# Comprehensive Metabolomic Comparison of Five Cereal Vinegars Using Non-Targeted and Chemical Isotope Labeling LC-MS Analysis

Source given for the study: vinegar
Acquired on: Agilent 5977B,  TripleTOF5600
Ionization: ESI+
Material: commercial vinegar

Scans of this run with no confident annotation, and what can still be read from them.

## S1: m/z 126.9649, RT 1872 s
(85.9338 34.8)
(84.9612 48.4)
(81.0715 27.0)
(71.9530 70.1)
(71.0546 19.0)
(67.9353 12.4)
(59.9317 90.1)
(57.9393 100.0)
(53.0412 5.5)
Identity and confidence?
Likely inorganic or metal-containing ion.

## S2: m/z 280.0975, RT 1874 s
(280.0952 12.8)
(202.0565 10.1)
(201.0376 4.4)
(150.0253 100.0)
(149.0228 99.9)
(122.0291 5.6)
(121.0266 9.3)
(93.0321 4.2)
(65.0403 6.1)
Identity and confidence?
Ion formula probably C17H14NO3+.

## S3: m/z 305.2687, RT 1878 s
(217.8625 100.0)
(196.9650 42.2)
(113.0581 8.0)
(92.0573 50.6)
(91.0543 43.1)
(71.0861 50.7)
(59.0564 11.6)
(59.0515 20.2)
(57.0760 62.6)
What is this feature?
Small ions: 91.0543 C7H7+, 71.0861 C5H11+. Commonly read as 91.0543 (benzyl or tropylium), though other structures fit.

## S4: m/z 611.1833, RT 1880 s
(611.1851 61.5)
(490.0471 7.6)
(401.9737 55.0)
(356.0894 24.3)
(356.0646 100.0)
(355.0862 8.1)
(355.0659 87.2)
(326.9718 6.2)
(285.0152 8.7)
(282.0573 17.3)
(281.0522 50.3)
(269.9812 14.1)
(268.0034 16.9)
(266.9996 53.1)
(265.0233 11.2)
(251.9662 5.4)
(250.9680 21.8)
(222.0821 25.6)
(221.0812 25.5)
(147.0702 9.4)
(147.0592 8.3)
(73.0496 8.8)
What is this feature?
Likely siloxane background ion.

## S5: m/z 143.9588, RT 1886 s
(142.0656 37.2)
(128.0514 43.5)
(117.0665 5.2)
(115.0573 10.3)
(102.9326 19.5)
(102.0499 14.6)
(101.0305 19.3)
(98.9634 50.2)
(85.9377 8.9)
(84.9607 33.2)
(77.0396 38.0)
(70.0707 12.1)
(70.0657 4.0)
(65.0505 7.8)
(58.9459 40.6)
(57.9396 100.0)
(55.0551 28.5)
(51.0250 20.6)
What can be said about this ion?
No annotation.

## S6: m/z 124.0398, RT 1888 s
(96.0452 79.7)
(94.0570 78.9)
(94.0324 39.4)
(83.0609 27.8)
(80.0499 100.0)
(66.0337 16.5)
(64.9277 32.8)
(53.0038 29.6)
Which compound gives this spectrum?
[M+H]+ of C6H5NO2; best candidate, uncertain: nicotinic acid, O=C(O)c1cccnc1.

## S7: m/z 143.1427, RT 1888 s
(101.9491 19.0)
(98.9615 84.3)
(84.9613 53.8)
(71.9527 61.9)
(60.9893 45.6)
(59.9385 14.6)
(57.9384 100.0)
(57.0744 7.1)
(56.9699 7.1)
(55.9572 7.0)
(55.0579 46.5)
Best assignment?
Ion C9H19O+, likely [M+H]+ of C9H18O; structure open. Much of the strong signal is not assigned to this ion.

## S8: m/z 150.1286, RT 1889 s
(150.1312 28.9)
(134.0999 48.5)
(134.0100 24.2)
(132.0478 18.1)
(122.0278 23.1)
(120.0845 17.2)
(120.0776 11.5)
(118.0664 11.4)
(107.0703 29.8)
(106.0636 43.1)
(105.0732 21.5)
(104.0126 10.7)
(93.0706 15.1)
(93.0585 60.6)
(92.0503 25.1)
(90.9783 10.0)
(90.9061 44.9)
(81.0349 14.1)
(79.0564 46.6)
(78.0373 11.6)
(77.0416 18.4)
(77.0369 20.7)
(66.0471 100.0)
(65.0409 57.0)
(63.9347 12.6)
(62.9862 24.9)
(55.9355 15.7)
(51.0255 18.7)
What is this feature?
Small ions: 93.0706 C7H9+, 92.0503 C6H6N+.

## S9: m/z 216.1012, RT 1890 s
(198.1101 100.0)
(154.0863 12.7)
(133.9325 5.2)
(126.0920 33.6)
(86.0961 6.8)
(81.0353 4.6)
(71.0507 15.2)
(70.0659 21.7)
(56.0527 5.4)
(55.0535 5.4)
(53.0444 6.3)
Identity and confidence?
Small ions: 126.0920 C7H12NO+, 70.0659 C4H8N+, 55.0535 C4H7+. Commonly read as 70.0659 (proline immonium), though other structures fit.

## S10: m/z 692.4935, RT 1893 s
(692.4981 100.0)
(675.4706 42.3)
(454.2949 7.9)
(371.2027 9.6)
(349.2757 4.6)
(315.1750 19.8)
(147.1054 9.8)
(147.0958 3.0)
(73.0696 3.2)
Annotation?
Neutral losses: NH3 to 675.4706.

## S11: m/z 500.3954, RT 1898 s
(500.3969 100.0) (precursor)
(482.3863 34.5) (C28H52NO5+ loss of H2O)
(482.3589 18.2) (C28H50O6+•)
(236.1553 12.7) (C18H20+•)
(236.1482 17.8)
(86.0968 1.5) (C5H12N+)
Which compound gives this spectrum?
Ion formula probably C28H54NO6+.

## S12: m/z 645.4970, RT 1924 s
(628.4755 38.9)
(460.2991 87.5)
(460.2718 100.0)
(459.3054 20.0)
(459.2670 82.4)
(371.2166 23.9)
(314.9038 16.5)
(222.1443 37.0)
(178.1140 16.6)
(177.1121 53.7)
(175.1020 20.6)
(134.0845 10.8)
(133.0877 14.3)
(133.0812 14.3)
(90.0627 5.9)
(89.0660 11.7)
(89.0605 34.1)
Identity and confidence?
Composition C32H70NO11+; not identified further. The selected precursor is its M+1 isotope peak.

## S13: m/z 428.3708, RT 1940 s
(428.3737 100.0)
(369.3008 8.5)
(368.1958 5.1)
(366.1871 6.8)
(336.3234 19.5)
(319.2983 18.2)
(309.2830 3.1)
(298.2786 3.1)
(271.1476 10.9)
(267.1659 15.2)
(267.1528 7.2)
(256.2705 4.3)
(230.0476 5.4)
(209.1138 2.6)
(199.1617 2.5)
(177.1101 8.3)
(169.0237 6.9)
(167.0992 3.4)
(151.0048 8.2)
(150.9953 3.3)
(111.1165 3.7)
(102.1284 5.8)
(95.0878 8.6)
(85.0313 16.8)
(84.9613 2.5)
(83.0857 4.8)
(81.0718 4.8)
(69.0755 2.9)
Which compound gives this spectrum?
Small ions: 111.1165 C8H15+, 102.1284 C6H16N+, 83.0857 C6H11+.

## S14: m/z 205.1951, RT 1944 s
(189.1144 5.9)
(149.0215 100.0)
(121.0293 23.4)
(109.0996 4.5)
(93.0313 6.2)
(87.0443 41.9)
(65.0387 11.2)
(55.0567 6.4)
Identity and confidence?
Ion formula probably C15H25+. The call may need more than this one scan. Much of the strong signal is not assigned to this ion.

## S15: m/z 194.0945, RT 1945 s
(135.0445 100.0) (C8H7O2+ loss of CH5N3)
(107.0478 93.9) (C5H5N3+•)
(91.0465 4.3)
(77.0391 23.8) (C6H5+)
(59.0795 5.8)
(58.0684 15.0)
(51.0230 4.3) (C4H3+)
Best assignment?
Ion C9H12N3O2+, likely [M+H]+ of C9H11N3O2; structure open.
Candidates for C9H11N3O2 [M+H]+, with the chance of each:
- 4-[(diaminomethylideneamino)methyl]benzoic acid, NC(N)=NCc1ccc(C(=O)O)cc1 (0.11)
- something else (0.89)

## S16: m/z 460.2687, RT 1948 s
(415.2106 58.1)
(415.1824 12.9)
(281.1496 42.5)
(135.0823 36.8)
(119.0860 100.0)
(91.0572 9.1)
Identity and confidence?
Ion formula probably C27H34N5O2+. A better scan would help confirm this.

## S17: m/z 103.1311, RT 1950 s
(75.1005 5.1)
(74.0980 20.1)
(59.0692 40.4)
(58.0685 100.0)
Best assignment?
Ion formula probably C6H16N+. The selected precursor is its M+1 isotope peak.

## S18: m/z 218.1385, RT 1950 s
(200.1282 100.0) (C10H18NO3+ loss of H2O)
(182.1141 15.8)
(164.1142 7.5)
(156.1046 23.8)
(112.0757 4.7) (C6H10NO+)
(94.8971 4.3)
(84.0820 24.2)
(70.0669 8.0)
Identity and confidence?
Ion formula probably C10H20NO4+. This ion alone may not settle the call.

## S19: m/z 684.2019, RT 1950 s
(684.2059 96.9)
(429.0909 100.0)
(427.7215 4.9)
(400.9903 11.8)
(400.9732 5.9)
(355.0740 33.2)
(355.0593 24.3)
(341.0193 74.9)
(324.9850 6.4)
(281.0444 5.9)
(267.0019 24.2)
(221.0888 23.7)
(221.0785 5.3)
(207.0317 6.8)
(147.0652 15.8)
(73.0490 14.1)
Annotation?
Likely siloxane background ion.
